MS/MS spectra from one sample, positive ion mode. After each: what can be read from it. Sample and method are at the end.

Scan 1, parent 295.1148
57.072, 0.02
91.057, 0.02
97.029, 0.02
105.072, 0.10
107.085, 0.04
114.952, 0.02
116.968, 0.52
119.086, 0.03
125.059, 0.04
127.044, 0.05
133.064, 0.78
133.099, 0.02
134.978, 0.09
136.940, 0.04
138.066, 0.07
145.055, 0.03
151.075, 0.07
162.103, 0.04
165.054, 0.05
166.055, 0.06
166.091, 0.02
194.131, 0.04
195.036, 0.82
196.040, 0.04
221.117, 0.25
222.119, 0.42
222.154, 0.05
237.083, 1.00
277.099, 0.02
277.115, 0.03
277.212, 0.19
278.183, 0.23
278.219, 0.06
Losses from the precursor: C2H2O3 to 221.117, C6H10O5 to 133.064. Formula: undetermined. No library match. RT 45 s.

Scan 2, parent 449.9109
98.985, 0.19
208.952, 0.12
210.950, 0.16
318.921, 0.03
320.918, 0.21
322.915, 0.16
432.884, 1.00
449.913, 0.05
Reads as inorganic or metal-containing ion. Estimated probability 0.80. RT 52 s.

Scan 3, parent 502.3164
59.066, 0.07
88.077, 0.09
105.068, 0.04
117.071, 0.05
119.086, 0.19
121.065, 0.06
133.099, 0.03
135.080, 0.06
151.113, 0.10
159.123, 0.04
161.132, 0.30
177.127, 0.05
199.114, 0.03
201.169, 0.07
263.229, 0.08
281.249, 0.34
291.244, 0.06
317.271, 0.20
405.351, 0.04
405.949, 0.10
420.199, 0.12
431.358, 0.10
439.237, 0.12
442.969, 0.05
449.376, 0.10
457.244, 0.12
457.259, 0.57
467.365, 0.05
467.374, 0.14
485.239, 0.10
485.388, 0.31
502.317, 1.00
Losses from the precursor: C2H7N to 457.259. Low-mass fragments fit 119.086 C9H11+, 117.071 C9H9+. Formula: undetermined. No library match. RT 64 s.

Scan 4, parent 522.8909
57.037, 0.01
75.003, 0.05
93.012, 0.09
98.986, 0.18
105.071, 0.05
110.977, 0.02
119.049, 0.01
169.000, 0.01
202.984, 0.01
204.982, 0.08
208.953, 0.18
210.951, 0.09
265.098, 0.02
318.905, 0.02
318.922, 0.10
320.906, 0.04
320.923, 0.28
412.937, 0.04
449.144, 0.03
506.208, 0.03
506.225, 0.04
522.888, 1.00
Reads as inorganic or metal-containing ion. Estimated probability 0.80. RT 66 s.

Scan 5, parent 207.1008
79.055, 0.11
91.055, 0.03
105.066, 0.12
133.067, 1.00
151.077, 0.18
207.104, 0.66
Low-mass fragments fit 151.077 C9H11O2+, 79.055 C6H7+. Formula: undetermined. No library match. RT 78 s.

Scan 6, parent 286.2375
57.071, 0.05 C4H9+
72.046, 0.07
148.112, 0.02
209.137, 0.02
240.233, 1.00 C15H30NO+ (loss of CH2O2)
251.205, 0.05
268.298, 0.02
269.216, 0.03
269.254, 0.12
286.240, 0.37 C16H32NO3+ precursor
Likely formula C16H31NO3 ([M+H]+, ion C16H32NO3+). Estimated probability 0.90. RT 93 s.
Chance of each structure for C16H31NO3 [M+H]+: CCCCCCCCCCCN1CC(O)CC1C(=O)O, p=43%; 5-oxo-5-(undecylamino)pentanoic acid, CCCCCCCCCCCNC(=O)CCCC(=O)O, p=5%; 14-(dimethylamino)-14-oxotetradecanoic acid, CN(C)C(=O)CCCCCCCCCCCCC(=O)O, p=5%; something else, p=47%

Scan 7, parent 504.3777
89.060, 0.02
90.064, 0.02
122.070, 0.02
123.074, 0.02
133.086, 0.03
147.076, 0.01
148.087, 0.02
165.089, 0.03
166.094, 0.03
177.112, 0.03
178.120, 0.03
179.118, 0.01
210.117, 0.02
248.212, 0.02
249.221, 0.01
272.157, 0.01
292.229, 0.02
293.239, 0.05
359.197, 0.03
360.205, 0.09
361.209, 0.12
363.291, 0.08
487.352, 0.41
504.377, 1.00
Losses from the precursor: NH3 to 487.352. Formula candidates: C27H51N3NaO4+, score 0.21. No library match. RT 93 s.

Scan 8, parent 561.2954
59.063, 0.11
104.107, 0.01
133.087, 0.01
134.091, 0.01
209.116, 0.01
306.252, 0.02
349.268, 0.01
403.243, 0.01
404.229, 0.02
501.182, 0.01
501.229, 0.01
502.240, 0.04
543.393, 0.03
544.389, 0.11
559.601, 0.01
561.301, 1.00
Low-mass fragments fit 133.087 C6H13O3+, 104.107 C5H14NO+. Formula: undetermined. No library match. RT 107 s.

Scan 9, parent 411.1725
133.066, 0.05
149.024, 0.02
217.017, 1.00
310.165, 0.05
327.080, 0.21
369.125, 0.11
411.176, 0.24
Ion formula probably C24H28O4P+. Some main peaks are unassigned, so the spectrum may be mixed. RT 136 s.

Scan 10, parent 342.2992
59.060, 0.02
116.968, 0.03
195.039, 0.09
296.295, 1.00 C19H38NO+ (loss of CH2O2)
324.232, 0.16
324.254, 0.03
325.213, 0.03
325.303, 0.09
342.297, 0.16
Ion formula C20H40NO3+; adduct and structure open. This scan alone may not settle the call. Estimated probability 0.93. RT 195 s.

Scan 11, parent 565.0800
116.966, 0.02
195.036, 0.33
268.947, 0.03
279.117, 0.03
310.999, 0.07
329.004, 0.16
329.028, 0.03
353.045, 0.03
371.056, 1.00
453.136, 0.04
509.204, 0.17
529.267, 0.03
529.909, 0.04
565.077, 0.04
Formula candidates: C16H27N2O16P2+, score 0.17. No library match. RT 207 s.

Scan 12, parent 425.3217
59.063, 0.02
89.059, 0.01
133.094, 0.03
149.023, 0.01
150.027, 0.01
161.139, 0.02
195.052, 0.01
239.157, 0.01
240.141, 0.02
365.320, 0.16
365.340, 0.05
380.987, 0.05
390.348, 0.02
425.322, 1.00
Ion formula C23H46NaO5+; adduct and structure open. This ion alone may not settle the call. RT 214 s.

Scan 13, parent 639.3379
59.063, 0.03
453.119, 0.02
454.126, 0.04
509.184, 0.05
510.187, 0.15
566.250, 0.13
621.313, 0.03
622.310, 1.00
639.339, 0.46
Formula candidates: C34H47N4O8+, score 0.26. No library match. RT 284 s.

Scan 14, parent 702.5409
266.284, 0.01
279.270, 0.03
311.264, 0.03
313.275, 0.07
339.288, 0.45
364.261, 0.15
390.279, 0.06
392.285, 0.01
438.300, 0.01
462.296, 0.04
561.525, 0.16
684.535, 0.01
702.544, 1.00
Ion formula C39H77NO7P+; adduct and structure open. RT 438 s.

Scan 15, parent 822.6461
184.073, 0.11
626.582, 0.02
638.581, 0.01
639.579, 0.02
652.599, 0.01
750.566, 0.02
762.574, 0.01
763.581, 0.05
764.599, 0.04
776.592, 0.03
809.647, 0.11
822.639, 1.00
Ion formula probably C46H91N2NaO6P+. The selected precursor is its M+1 isotope peak. RT 472 s.

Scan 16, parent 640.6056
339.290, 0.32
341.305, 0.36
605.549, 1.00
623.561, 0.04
Ion formula probably C40H80NO4+. The selected precursor is its M+2 isotope peak. RT 510 s.

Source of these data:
Organism: Homo sapiens
Clinical group: healthy control
Method: positive mode QTOF
Material: fasted plasma
Title: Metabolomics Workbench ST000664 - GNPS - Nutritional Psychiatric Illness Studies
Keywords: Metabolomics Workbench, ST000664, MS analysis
